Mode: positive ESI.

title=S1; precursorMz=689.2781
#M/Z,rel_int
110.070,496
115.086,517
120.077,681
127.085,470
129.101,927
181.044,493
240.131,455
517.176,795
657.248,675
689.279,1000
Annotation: Ion C34H42N4NaO10+, likely [M+Na]+ of C34H42N4O10; structure open. Class: Tetrapyrroles and derivatives. This ion alone may not settle the call. (p = 0.84). RT = 255 s.
Peaks: 115.086 C5H11N2O+; 127.085 C6H11N2O+; 129.101 C6H13N2O+; 181.044 C4H9N2O6+; 240.131 C9H19N3NaO3+; 657.248 C33H38N4NaO9+; 689.279 C34H42N4NaO10+ (precursor)

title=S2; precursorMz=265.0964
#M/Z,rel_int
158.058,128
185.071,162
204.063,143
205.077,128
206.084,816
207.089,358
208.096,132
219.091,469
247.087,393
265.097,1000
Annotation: Tentatively Perlolyrine, OCc1ccc(-c2nccc3c2[nH]c2ccccc23)o1 (C16H12N2O2, [M+H]+). (p = 0.70). RT = 241 s.
Ranked candidates for C16H12N2O2 [M+H]+: Perlolyrine, OCc1ccc(-c2nccc3c2[nH]c2ccccc23)o1 70%; not listed 30%
Peaks: 185.071 C11H9N2O+; 206.084 C14H10N2+•; 219.091 C15H11N2+; 247.087 C16H11N2O+; 265.097 C16H13N2O2+ (precursor)

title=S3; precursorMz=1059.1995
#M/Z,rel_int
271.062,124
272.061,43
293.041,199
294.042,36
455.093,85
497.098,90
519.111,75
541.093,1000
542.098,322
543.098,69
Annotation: Composition C48H44NaO26+; not identified further. Much of the strong signal is not assigned to this ion. RT = 276 s

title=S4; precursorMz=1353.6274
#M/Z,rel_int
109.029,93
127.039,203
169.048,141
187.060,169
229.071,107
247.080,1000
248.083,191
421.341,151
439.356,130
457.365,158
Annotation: Ion C63H101O31+, likely [M+H]+ of C63H100O31; structure open. Class: Organooxygen compounds. (p = 0.85). RT = 317 s.
Ranked candidates for C63H100O31 [M+H]+: CC(=O)OCC1OC(OC2C(O)COC(OC3C(O)C(C)(C)CC4C5=CCC6C7(C)CCC(OC8OC(C(=O)O)C(O)C(O)C8OC8OC(CO)C(O)C(O)C8OC8OC(CO)C(O)C(O)C8O)C(C)(CO)C7CCC6(C)C5(C)CCC43C)C2O)C(O)C(OC(C)=O)C1O (in silico) 10%; CC(=O)OCC1OC(OC2C(O)COC(OC3C(O)C(C)(C)CC4C5=CCC6C7(C)CCC(OC8OC(C(=O)O)C(O)C(O)C8OC8OC(CO)C(O)C(O)C8OC8OC(CO)C(O)C(O)C8O)C(C)(CO)C7CCC6(C)C5(C)CCC43C)C2O)C(O)C(O)C1OC(C)=O (in silico) 6%; not listed 84%
Peaks: 109.029 C6H5O2+; 127.039 C6H7O3+; 169.048 C8H9O4+; 187.060 C8H11O5+; 229.071 C10H13O6+; 247.080 C10H15O7+; 439.356 C30H47O2+; 457.365 C30H49O3+

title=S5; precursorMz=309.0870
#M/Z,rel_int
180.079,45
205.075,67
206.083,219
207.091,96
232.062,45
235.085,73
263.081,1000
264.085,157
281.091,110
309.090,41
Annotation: Likely Flazin, O=C(O)c1cc2c([nH]c3ccccc32)c(-c2ccc(CO)o2)n1 (C17H12N2O4, [M+H]+). Class: Harmala alkaloids. (p = 0.81). RT = 295 s.
Ranked candidates for C17H12N2O4 [M+H]+: Flazin, O=C(O)c1cc2c([nH]c3ccccc32)c(-c2ccc(CO)o2)n1 81%; not listed 19%
Peaks: 205.075 C14H9N2+; 206.083 C14H10N2+•; 207.091 C14H11N2+; 235.085 C15H11N2O+; 263.081 C16H11N2O2+; 281.091 C16H13N2O3+

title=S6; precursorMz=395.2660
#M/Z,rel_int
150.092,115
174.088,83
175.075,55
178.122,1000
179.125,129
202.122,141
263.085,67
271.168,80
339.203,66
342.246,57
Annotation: Best ion formula, uncertain: C25H35N2O2+. A better scan would help confirm this. (p = 0.60). RT = 314 s.
Peaks: 175.075 C11H11O2+; 178.122 C11H16NO+; 202.122 C13H16NO+; 271.168 C18H23O2+; 339.203 C21H27N2O2+

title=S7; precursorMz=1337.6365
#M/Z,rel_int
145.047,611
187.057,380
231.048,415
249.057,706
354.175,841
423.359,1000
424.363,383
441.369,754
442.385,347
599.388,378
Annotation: Unassigned. RT = 333 s

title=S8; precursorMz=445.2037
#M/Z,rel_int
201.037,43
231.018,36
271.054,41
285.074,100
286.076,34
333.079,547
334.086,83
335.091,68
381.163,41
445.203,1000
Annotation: Ion C19H34NaO10+, likely [M+Na]+ of C19H34O10; structure open. A better scan would help confirm this. (p = 0.72). RT = 282 s.
Ranked candidates for C19H34O10 [M+Na]+: 1-Octen-3-yl primeveroside, C=CC(CCCCC)OC1OC(COC2OCC(O)C(O)C2O)C(O)C(O)C1O 26%; not listed 74%
Peaks: 201.037 C6H10NaO6+; 333.079 C11H18NaO10+; 445.203 C19H34NaO10+ (precursor)

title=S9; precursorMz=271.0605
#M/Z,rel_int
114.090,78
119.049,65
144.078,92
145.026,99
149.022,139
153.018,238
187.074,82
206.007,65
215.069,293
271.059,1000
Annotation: Composition C15H11O5+; not identified further. RT = 239 s

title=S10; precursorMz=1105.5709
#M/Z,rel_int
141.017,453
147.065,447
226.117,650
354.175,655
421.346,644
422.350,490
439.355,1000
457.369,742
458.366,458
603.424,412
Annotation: Best ion formula, uncertain: C54H89O23+. (p = 0.55). RT = 314 s.
Peaks: 141.017 C6H5O4+; 147.065 C6H11O4+; 421.346 C30H45O+; 422.350 C30H46O+•; 439.355 C30H47O2+; 457.369 C30H49O3+

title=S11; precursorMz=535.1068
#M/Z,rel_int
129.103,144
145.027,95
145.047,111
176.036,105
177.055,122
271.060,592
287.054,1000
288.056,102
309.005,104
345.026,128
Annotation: By mass alone: 129.103 C6H13N2O+. RT = 274 s

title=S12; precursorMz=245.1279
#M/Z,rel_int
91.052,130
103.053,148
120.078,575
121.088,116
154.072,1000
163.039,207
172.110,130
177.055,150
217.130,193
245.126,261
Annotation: Ion C14H17N2O2+, likely [M+H]+ of C14H16N2O2; structure open. RT = 223 s

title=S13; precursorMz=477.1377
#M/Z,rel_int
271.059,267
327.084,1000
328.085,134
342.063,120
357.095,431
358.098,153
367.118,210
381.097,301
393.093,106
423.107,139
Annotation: Likely COc1cc(-c2cc(=O)c3c(O)c(C4OC(CO)C(O)C(O)C4O)c(OC)cc3o2)ccc1O or a close isomer (C23H24O11, [M+H]+). (p = 0.77). RT = 246 s.
Peaks: 271.059 C15H11O5+; 327.084 C18H15O6+; 357.095 C19H17O7+; 367.118 C21H19O6+; 381.097 C21H17O7+; 393.093 C22H17O7+; 423.107 C23H19O8+

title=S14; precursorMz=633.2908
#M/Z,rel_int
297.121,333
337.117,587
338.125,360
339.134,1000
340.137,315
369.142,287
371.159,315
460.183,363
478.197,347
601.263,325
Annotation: Tentatively C=CC1=C(C)C(Cc2[nH]c(C3c4[nH]c(CC5NC(=O)C(C)=C5CCO)c(C)c4C(=O)C3C(=O)OC)c(CCC(=O)O)c2C)NC1=O (C34H40N4O8, [M+H]+). A better scan would help confirm this. (p = 0.61). RT = 334 s.
Ranked candidates for C34H40N4O8 [M+H]+: C=CC1=C(C)C(Cc2[nH]c(C3c4[nH]c(CC5NC(=O)C(C)=C5CCO)c(C)c4C(=O)C3C(=O)OC)c(CCC(=O)O)c2C)NC1=O 61%; not listed 39%
Peaks: 297.121 C17H17N2O3+; 337.117 C19H17N2O4+; 339.134 C19H19N2O4+; 369.142 C20H21N2O5+; 371.159 C20H23N2O5+; 460.183 C26H26N3O5+; 601.263 C33H37N4O7+

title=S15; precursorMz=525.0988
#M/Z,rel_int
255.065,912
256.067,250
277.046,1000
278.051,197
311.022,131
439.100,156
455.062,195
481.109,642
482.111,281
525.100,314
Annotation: Likely Malonyldaidzin, O=C(O)CC(=O)OCC1OC(Oc2ccc3c(=O)c(-c4ccc(O)cc4)coc3c2)C(O)C(O)C1O or a close isomer (C24H22O12, [M+Na]+). (p = 0.78). RT = 246 s.
Ranked candidates for C24H22O12 [M+Na]+: Malonyldaidzin, O=C(O)CC(=O)OCC1OC(Oc2ccc3c(=O)c(-c4ccc(O)cc4)coc3c2)C(O)C(O)C1O 41%; O=C(O)CC(=O)OCC1OC(Oc2cc(O)c3c(=O)c(-c4ccccc4)coc3c2)C(O)C(O)C1O 7%; not listed 52%
Peaks: 255.065 C15H11O4+; 277.046 C15H10NaO4+; 455.062 C22H15O11+; 481.109 C23H22NaO10+; 525.100 C24H22NaO12+ (precursor)

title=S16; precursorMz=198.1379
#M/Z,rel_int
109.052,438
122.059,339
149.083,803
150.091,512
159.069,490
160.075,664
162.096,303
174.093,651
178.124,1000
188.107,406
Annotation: Unassigned. RT = 313 s

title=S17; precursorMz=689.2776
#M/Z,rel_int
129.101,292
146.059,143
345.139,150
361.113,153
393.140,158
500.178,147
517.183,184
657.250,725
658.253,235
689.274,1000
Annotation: Ion C34H42N4NaO10+, likely [M+Na]+ of C34H42N4O10; structure open. Class: Tetrapyrroles and derivatives. This ion alone may not settle the call. (p = 0.88). RT = 262 s.
Peaks: 129.101 C6H13N2O+; 146.059 C9H8NO+; 657.250 C33H38N4NaO9+; 689.274 C34H42N4NaO10+ (precursor)

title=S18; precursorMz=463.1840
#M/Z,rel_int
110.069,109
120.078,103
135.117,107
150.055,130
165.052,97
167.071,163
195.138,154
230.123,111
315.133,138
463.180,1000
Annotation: Likely Diferuloyl putrescine, COc1cc(C=CC(=O)NCCCCNC(=O)C=Cc2ccc(O)c(OC)c2)ccc1O (C24H28N2O6, [M+Na]+). Class: Cinnamic acids and derivatives. This ion alone may not settle the call. (p = 0.78). RT = 295 s.
Peaks: 120.078 C6H11NNa+; 135.117 C10H15+; 150.055 C8H8NO2+; 165.052 C7H10NaO3+; 195.138 C12H19O2+; 463.180 C24H28N2NaO6+ (precursor)

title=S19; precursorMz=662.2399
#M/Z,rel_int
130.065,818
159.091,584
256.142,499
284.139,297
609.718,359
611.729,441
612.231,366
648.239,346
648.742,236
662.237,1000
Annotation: By mass alone: 130.065 C9H8N+. RT = 236 s

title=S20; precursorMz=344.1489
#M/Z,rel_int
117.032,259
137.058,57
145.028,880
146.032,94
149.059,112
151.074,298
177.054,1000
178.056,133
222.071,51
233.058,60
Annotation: Composition C19H22NO5+; not identified further. A better scan would help confirm this. (p = 0.94). RT = 302 s.
Peaks: 145.028 C9H5O2+; 149.059 C9H9O2+; 151.074 C9H11O2+; 177.054 C10H9O3+; 233.058 C16H9O2+

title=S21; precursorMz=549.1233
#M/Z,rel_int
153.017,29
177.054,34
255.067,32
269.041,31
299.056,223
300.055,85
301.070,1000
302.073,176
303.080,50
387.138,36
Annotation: Ion C25H25O14+, likely [M+H]+ of C25H24O14; structure open. (p = 0.82). RT = 290 s.
Peaks: 299.056 C16H11O6+; 301.070 C16H13O6+

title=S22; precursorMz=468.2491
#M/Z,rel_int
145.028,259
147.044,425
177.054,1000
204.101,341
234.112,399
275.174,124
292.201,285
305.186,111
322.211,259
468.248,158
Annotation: Tentatively COc1cc(C=CC(=O)NCCCCN(CCCN)C(=O)C=Cc2ccc(O)cc2)ccc1O or a related isomer (C26H33N3O5, [M+H]+). Class: Cinnamic acids and derivatives. (p = 0.53). RT = 240 s.
Ranked candidates for C26H33N3O5 [M+H]+: COc1cc(C=CC(=O)NCCCCN(CCCN)C(=O)C=Cc2ccc(O)cc2)ccc1O 12%; COc1cc(C=CC(=O)NCCCCNCCCNC(=O)C=Cc2ccc(O)cc2)ccc1O 11%; COc1cc(C=CC(=O)N(CCCCN)CCCNC(=O)C=Cc2ccc(O)cc2)ccc1O 10%; COc1cc(C=CC(=O)NCCCNCCCCNC(=O)C=Cc2ccc(O)cc2)ccc1O 5%; not listed 62%
Peaks: 145.028 C9H5O2+; 147.044 C9H7O2+; 177.054 C10H9O3+; 204.101 C12H14NO2+; 234.112 C13H16NO3+; 275.174 C16H23N2O2+; 292.201 C16H26N3O2+; 305.186 C17H25N2O3+; 322.211 C17H28N3O3+; 468.248 C26H34N3O5+ (precursor)

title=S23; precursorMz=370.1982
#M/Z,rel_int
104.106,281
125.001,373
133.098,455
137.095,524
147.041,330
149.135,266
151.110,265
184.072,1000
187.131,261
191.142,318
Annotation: By mass alone: 104.106 C5H14NO+. RT = 256 s

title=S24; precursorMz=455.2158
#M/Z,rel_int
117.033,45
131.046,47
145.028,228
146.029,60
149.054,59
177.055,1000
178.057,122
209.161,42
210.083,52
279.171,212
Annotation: Ion C25H31N2O6+, likely [M+H]+ of C25H30N2O6; structure open. (p = 0.78). RT = 320 s.
Peaks: 117.033 C8H5O+; 131.046 C4H7N2O3+; 145.028 C9H5O2+; 149.054 C4H9N2O4+; 177.055 C10H9O3+; 279.171 C15H23N2O3+

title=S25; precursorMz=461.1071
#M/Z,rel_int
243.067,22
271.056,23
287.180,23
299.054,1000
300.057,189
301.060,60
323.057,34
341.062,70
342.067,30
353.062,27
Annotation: Ion C22H21O11+, likely [M+H]+ of C22H20O11; structure open. A better scan would help confirm this. (p = 0.74). RT = 309 s.
Peaks: 299.054 C16H11O6+; 341.062 C18H13O7+

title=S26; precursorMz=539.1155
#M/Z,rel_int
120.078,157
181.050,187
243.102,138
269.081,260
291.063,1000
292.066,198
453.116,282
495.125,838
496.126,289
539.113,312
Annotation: Ion C25H24NaO12+, likely [M+Na]+ of C25H24O12; structure open. (p = 0.74). RT = 312 s.
Ranked candidates for C25H24O12 [M+Na]+: Cc1ccc(-c2coc3cc(OC4OC(COC(=O)CC(=O)O)C(O)C(O)C4O)cc(O)c3c2=O)cc1 16%; 6'-Malonyl Ononin, COc1ccc(-c2coc3cc(OC4OC(COC(=O)CC(=O)O)C(O)C(O)C4O)ccc3c2=O)cc1 15%; not listed 69%
Peaks: 181.050 C9H9O4+; 243.102 C15H15O3+; 269.081 C16H13O4+; 495.125 C24H24NaO10+; 539.113 C25H24NaO12+ (precursor)

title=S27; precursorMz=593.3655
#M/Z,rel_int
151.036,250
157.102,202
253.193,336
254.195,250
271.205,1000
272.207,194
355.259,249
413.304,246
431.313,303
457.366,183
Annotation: Composition C33H53O9+; not identified further. A better scan would help confirm this. RT = 336 s

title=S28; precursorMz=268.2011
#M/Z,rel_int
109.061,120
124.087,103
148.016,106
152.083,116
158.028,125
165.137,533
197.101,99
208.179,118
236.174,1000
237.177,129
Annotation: Tentative formulas, best first: C14H26N3O2+ (38% of fragment height). Precursor loses CH4O to 236.174, C2H4O2 to 208.179. RT = 322 s

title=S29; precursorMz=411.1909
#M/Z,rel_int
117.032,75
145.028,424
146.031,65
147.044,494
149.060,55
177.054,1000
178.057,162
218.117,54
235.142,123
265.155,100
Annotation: Likely COc1cc(C=CC(=O)NCCCCNC(=O)C=Cc2ccc(O)cc2)ccc1O (C23H26N2O5, [M+H]+). Class: Cinnamic acids and derivatives. (p = 0.72). RT = 301 s.
Ranked candidates for C23H26N2O5 [M+H]+: COc1cc(C=CC(=O)NCCCCNC(=O)C=Cc2ccc(O)cc2)ccc1O 72%; Coumaroyl feruloylputrescine, COc1cc(C=CC(=O)N(CCCCN)C(=O)C=Cc2ccc(O)cc2)ccc1O 4%; not listed 24%
Peaks: 145.028 C9H5O2+; 147.044 C9H7O2+ coumaroyl acylium; 149.060 C9H9O2+; 177.054 C10H9O3+ feruloyl acylium; 218.117 C13H16NO2+ (*CCCCNC(=O)C=Cc1ccc(O)cc1); 235.142 C13H19N2O2+ (*NCCCCNC(=O)C=Cc1ccc(O)cc1); 265.155 C14H21N2O3+

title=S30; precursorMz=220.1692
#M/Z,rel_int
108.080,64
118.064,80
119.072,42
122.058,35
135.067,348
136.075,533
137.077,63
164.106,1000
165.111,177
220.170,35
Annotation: Tentatively 6-Ethoxy-2,3,4-trimethyl-1,2,3,4-tetrahydroquinoline, CCOc1ccc2c(c1)C(C)CC(C)(C)N2 (C14H21NO, [M+H]+). Class: Quinolines and derivatives. (p = 0.57). RT = 263 s.
Ranked candidates for C14H21NO [M+H]+: 6-Ethoxy-2,3,4-trimethyl-1,2,3,4-tetrahydroquinoline, CCOc1ccc2c(c1)C(C)CC(C)(C)N2 57%; 8-ethoxy-2,2,4-trimethyl-3,4-dihydro-1H-quinoline, CCOc1cccc2c1NC(C)(C)CC2C 22%; 7-ethoxy-2,2,4-trimethyl-3,4-dihydro-1H-quinoline, CCOc1ccc2c(c1)NC(C)(C)CC2C 5%; 7-ethoxy-1,1,3-trimethyl-2,3-dihydroinden-4-amine, CCOc1ccc(N)c2c1C(C)(C)CC2C 4%; not listed 12%
Peaks: 108.080 C7H10N+; 118.064 C8H8N+; 135.067 C8H9NO+•; 136.075 C8H10NO+; 164.106 C10H14NO+; 220.170 C14H22NO+ (precursor)

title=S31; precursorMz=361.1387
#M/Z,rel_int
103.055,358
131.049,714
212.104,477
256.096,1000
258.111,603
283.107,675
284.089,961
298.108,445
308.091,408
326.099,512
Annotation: Ion C18H21N2O6+, likely [M+H]+ of C18H20N2O6; structure open. A better scan would help confirm this. (p = 0.76). RT = 228 s.
Peaks: 103.055 C8H7+; 131.049 C9H7O+; 212.104 C11H16O4+•; 256.096 C15H14NO3+; 258.111 C15H16NO3+; 283.107 C16H15N2O3+; 284.089 C16H14NO4+; 298.108 C17H16NO4+; 308.091 C18H14NO4+; 326.099 C18H16NO5+

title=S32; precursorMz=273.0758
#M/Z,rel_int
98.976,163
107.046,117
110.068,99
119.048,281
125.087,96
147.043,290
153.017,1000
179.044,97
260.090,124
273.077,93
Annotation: Tentatively naringenin, O=C1CC(c2ccc(O)cc2)Oc2cc(O)cc(O)c21 or a related isomer (C15H12O5, [M+H]+). (p = 0.56). RT = 225 s.
Ranked candidates for C15H12O5 [M+H]+: Naringenin chalcone, O=C(C=Cc1ccc(O)cc1)c1c(O)cc(O)cc1O 12%; naringenin, O=C1CC(c2ccc(O)cc2)Oc2cc(O)cc(O)c21 3%; not listed 85%
Peaks: 119.048 C8H7O+; 147.043 C9H7O2+; 153.017 C7H5O4+; 273.077 C15H13O5+ (precursor)

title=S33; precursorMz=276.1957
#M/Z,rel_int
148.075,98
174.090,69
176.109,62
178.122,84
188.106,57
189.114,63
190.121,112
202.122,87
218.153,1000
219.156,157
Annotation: Ion C17H26NO2+, likely [M+H]+ of C17H25NO2; structure open. (p = 0.90). RT = 268 s.
Peaks: 148.075 C9H10NO+; 174.090 C11H12NO+; 178.122 C11H16NO+; 188.106 C12H14NO+; 190.121 C12H16NO+; 202.122 C13H16NO+; 218.153 C14H20NO+

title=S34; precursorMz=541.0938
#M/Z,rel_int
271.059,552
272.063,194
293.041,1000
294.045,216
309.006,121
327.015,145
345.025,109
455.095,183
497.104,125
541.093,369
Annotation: Likely Malonylgenistin, O=C(O)CC(=O)OCC1OC(Oc2cc(O)c3c(=O)c(-c4ccc(O)cc4)coc3c2)C(O)C(O)C1O or a close isomer (C24H22O13, [M+Na]+). (p = 0.72). RT = 276 s.
Ranked candidates for C24H22O13 [M+Na]+: Malonylgenistin, O=C(O)CC(=O)OCC1OC(Oc2cc(O)c3c(=O)c(-c4ccc(O)cc4)coc3c2)C(O)C(O)C1O 22%; O=C(O)CC(=O)OCC1OC(Oc2cc(O)c3c(=O)cc(-c4ccc(O)cc4)oc3c2)C(O)C(O)C1O 16%; not listed 62%
Peaks: 271.059 C15H11O5+; 293.041 C15H10NaO5+; 345.025 C16H9O9+; 497.104 C23H22NaO11+; 541.093 C24H22NaO13+ (precursor)

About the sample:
Organism listed for the study: Mus musculus
Instrument: maXis
Preparation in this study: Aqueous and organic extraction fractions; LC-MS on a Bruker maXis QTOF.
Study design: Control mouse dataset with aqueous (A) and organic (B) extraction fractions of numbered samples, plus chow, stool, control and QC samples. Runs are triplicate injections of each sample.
This injection: material: chow diet; extract: aqueous
Data set: Mouse dataset
